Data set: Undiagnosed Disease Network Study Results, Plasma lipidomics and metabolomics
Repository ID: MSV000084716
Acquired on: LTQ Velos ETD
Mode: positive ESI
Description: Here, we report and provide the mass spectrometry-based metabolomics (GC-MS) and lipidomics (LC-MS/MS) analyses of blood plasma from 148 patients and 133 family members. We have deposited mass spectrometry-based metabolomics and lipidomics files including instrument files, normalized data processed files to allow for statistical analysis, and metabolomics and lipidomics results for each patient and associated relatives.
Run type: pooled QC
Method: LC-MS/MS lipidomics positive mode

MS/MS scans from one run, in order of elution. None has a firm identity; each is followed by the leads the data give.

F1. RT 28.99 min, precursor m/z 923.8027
strong (>30%): 625.5524 [C40H74NaO3+] 627.5522 639.5685 [C41H76NaO3+] 641.5554
medium (5-30%): 597.5047 [C34H70NaO6+] 599.5419 611.5103 613.5390 [C37H73O6+] 619.5910 626.5537 640.5809 [C43H76O3+•] 642.5453 643.5883 [C39H79O6+] 653.5270 667.6033 [C45H79O3+] 669.6022 [C41H81O6+]
weak (<5%): 617.5739 628.5790
-> Ion formula C58H108NaO6+; adduct and structure open. Likely class: Glycerolipids. This ion alone may not settle the call.

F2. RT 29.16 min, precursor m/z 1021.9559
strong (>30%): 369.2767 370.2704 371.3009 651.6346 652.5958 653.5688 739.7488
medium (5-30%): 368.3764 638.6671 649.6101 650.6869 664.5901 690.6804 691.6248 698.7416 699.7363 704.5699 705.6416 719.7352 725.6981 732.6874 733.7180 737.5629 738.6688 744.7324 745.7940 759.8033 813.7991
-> Tentative composition C72H123O2+. What was isolated is the M+2 isotope of that ion.

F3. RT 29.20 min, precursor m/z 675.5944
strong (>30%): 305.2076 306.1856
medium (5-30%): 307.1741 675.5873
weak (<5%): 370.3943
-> Tentative composition C45H78NaO2+. What was isolated is the M+2 isotope of that ion.

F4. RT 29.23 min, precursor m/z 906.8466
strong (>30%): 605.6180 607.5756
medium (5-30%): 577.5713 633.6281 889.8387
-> Tentative composition C57H112NO6+. A better scan would help confirm this.

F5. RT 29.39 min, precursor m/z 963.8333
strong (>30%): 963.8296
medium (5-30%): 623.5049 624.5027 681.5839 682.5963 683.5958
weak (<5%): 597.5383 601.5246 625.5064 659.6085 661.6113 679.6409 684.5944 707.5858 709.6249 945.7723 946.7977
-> Ion formula C61H112NaO6+; adduct and structure open. A better scan would help confirm this.

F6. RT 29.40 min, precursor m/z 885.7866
strong (>30%): 601.5745 [C37H77O5+] 629.5951
medium (5-30%): 573.5452 [C35H73O5+] 579.5941 602.5455 607.6265
weak (<5%): 630.6267
-> Ion C55H106NaO6+, likely [M+Na]+ of C55H106O6; structure open. Likely class: Glycerolipids. A better scan would help confirm this.

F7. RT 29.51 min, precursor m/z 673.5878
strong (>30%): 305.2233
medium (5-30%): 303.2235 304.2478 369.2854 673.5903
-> Ion C45H78NaO2+, likely [M+Na]+ of C45H78O2; structure open. Likely class: Steroids and steroid derivatives. A better scan would help confirm this.

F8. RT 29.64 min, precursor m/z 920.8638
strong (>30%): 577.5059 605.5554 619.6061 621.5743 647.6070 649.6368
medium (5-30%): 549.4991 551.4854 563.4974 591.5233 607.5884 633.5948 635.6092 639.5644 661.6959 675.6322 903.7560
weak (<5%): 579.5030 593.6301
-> Tentative composition C58H114NO6+.

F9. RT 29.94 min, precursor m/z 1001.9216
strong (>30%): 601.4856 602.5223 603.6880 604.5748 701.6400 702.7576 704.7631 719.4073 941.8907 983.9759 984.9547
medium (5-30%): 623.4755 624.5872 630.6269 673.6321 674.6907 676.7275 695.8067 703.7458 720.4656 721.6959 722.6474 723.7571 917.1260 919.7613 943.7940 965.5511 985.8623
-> Tentative composition C63H121N2O6+. This ion alone may not settle the call.

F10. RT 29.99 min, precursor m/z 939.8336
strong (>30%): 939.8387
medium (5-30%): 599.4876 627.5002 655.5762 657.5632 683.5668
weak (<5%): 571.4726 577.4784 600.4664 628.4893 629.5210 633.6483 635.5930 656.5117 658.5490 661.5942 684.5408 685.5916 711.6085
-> Tentative composition C61H111O6+. A better scan would help confirm this.

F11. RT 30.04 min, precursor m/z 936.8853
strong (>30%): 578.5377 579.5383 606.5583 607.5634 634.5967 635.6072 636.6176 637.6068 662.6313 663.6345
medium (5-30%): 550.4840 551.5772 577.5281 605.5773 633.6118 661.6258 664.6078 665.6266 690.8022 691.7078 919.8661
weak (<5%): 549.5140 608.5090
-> Ion formula C59H116NO6+; adduct and structure open. What was isolated is the M+2 isotope of that ion.

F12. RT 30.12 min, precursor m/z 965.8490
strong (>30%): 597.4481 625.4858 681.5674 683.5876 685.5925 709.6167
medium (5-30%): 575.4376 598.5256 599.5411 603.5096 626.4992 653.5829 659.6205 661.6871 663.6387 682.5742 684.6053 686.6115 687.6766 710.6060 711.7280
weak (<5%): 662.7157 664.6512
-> Tentative composition C63H113O6+. A better scan would help confirm this.

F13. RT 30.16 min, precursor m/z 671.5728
strong (>30%): 303.2295 [C18H32NaO2+] 671.5735 [C45H76NaO2+ precursor]
medium (5-30%): 161.1326 [C12H17+] 369.3514 [C27H45+]
weak (<5%): 147.1167 [C11H15+]
-> Tentatively the lipid CE 18:2 (C45H76O2, [M+Na]+).

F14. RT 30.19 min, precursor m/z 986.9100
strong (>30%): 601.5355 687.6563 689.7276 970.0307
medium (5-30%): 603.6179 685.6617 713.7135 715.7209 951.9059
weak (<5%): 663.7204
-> Tentative composition C63H120NO6+.

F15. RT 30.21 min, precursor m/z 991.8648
strong (>30%): 623.5409 [C42H71O3+] 709.6860 [C49H89O2+] 711.7403
medium (5-30%): 601.6833 624.5737 625.6895 651.6725 685.7053 687.7278 689.7339 707.7882 710.7063 735.6532 737.7026 [C47H93O5+]
weak (<5%): 595.5620 708.8359 933.9096 975.0368
-> Tentative composition C65H115O6+.

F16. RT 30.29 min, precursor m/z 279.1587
strong (>30%): 149.0233 [C8H5O3+]
medium (5-30%): 128.9535
-> Ion C16H23O4+, likely [M+H]+ of C16H22O4; structure open. Likely class: Benzene and substituted derivatives.
Chance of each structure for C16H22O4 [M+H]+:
- 0.30 Dibutyl phthalate, CCCCOC(=O)c1ccccc1C(=O)OCCCC
- 0.11 Diisobutyl phthalate, CC(C)COC(=O)c1ccccc1C(=O)OCC(C)C
- 0.07 MEHP, CCCCC(CC)COC(=O)c1ccccc1C(=O)O
- 0.05 Octyl hydrogen phthalate, CCCCCCCCOC(=O)c1ccccc1C(=O)O
- 0.47 not listed

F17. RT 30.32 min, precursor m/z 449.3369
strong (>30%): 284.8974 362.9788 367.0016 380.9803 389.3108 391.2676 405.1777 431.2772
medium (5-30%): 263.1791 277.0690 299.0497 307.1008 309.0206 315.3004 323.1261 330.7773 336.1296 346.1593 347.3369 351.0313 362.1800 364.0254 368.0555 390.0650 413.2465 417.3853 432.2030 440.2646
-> Tentative composition C26H45N2O4+. A better scan would help confirm this. Much of the strong signal is not assigned to this ion.

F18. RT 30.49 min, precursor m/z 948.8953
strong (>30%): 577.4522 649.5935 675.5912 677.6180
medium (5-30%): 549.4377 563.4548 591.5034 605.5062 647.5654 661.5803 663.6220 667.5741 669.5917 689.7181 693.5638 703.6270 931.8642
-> Tentative composition C60H118NO6+. Much of the strong signal is not assigned to this ion.

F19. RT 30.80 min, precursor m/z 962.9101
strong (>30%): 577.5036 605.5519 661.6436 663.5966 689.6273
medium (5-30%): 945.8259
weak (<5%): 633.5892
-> Ion formula C61H120NO6+; adduct and structure open. A better scan would help confirm this.
